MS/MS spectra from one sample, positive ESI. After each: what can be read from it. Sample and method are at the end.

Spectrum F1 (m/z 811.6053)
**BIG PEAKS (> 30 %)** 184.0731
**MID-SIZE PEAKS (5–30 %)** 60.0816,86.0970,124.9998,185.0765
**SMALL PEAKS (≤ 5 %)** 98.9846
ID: Likely the lipid PC 38:4 (C46H84NO8P, [M+H]+). What was isolated is the M+1 isotope of that ion. tR 10.4 min. Energy setting: 40.

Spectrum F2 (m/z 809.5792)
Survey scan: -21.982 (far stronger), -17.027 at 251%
**BIG PEAKS (> 30 %)** 86.0969 [C5H12N+],184.0731 [C5H15NO4P+],668.5591
**MID-SIZE PEAKS (5–30 %)** 57.0707 [C4H9+],60.0816 [C3H10N+],67.0551 [C5H7+],71.0861 [C5H11+],79.0549 [C6H7+],81.0705 [C6H9+],91.0547 [C7H7+],92.0580,93.0703 [C7H9+],95.0861 [C7H11+],98.9844 [H4O4P+],105.0700 [C8H9+],117.0702 [C9H9+],124.9998 [C2H6O4P+],185.0766,666.5527,667.5551
**SMALL PEAKS (≤ 5 %)** 69.0704 [C5H9+],85.1014 [C6H13+]
ID: Best ion formula, uncertain: C45H82N2O8P+. tR 10.4 min. Energy setting: 40.

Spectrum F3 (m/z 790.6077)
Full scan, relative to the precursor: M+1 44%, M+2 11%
**BIG PEAKS (> 30 %)** 184.0731
**MID-SIZE PEAKS (5–30 %)** 60.0816 [C3H10N+],86.0970 [C5H12N+],124.9998
ID: Best ion formula, uncertain: C45H86NNaO6P+. This ion alone may not settle the call. tR 10.3 min. Energy setting: 40.

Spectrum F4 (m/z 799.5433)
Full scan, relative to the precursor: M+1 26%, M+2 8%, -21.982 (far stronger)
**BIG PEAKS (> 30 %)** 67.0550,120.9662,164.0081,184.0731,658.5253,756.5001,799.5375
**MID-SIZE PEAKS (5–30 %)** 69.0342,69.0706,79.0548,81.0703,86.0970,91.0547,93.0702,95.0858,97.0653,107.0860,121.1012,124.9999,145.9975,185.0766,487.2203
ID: Best ion formula, uncertain: C45H78NNaO7P+. What was isolated is the M+1 isotope of that ion. tR 10.4 min. Energy setting: 40.

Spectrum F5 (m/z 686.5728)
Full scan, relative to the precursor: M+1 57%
**BIG PEAKS (> 30 %)** 67.0551 [C5H7+],81.0705 [C6H9+],341.3057 [C21H41O3+]
**MID-SIZE PEAKS (5–30 %)** 55.0550 [C4H7+],57.0708 [C4H9+],69.0707 [C5H9+],71.0862 [C5H11+],71.0984,79.0551 [C6H7+],88.1128,91.0546 [C7H7+],93.0701 [C7H9+],95.0861 [C7H11+],106.9040,107.0862 [C8H11+],131.0857 [C10H11+],157.1006,251.0180,293.2263 [C22H29+],370.4193
ID: Best ion formula, uncertain: C43H76NO5+. tR 10.4 min. Energy setting: 40.

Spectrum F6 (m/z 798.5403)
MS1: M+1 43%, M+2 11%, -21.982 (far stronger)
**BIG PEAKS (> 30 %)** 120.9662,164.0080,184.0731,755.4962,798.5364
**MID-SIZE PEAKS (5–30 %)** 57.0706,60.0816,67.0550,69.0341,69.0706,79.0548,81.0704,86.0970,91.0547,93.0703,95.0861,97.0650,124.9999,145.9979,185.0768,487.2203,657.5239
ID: Neutral losses: C2H8NO4P to 657.5239. Small ions: 95.0861 C7H11+, 93.0703 C7H9+, 91.0547 C7H7+, 86.0970 C5H12N+, 81.0704 C6H9+, 79.0548 C6H7+, 69.0706 C5H9+, 69.0341 C4H5O+, 67.0550 C5H7+, 60.0816 C3H10N+, 57.0706 C4H9+. Often a marker: 91.0547 (benzyl or tropylium); isomers are possible. Formula: undetermined. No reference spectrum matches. tR 10.4 min. Energy setting: 40.

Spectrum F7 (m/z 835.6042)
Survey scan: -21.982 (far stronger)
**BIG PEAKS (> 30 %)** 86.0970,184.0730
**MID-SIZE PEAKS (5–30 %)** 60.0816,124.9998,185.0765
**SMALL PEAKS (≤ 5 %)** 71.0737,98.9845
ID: Small ions: 86.0970 C5H12N+, 60.0816 C3H10N+. Formula: undetermined. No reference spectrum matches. tR 10.3 min. Energy setting: 40.

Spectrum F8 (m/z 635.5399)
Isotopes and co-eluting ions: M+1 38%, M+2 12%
**BIG PEAKS (> 30 %)** 55.0551 [C4H7+],67.0550 [C5H7+],69.0343 [C4H5O+],69.0706 [C5H9+],79.0549 [C6H7+],81.0705 [C6H9+],83.0861 [C6H11+],91.0547 [C7H7+],93.0704 [C7H9+],95.0860 [C7H11+],97.0652 [C6H9O+],107.0858 [C8H11+],121.1013 [C9H13+],307.2988 [C21H39O+]
**MID-SIZE PEAKS (5–30 %)** 57.0708 [C4H9+],97.1016 [C7H13+],105.0702 [C8H9+],109.1014 [C8H13+],117.0700 [C9H9+],119.0857 [C9H11+],131.0855 [C10H11+],135.1167 [C10H15+]
ID: Best ion formula, uncertain: C43H71O3+. tR 10.4 min. Energy setting: 40.

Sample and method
Organism or sample type: Mus musculus
MS platform: Thermo Q Exactive Plus Orbitrap
Study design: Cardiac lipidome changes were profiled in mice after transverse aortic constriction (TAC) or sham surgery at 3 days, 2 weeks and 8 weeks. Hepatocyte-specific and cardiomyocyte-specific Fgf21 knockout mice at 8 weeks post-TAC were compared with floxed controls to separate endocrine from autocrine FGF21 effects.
Genotype: Fgf21 floxed control (wild type)
Time: 2 weeks post-surgery
Material: heart
Treatment: sham surgery (control)
Method: positive ion mode, reversed phase C18
Project: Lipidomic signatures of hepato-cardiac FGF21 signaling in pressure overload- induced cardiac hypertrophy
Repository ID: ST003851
